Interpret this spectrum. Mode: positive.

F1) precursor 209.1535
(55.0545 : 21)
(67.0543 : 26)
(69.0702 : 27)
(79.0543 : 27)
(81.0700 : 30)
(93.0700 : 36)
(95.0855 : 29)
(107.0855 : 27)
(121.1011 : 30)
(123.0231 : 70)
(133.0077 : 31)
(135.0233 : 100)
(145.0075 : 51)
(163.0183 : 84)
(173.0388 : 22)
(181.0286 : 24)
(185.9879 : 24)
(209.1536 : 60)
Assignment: Best ion formula, uncertain: C13H21O2+. RT 97 s.

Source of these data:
MS platform: Q Exactive
Preparation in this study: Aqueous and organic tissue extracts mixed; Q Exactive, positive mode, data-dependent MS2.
Run type: pooled QC
Method: Q Exactive, positive mode, ddMS2
Data set: Mice GIMap Oesophagus Positive
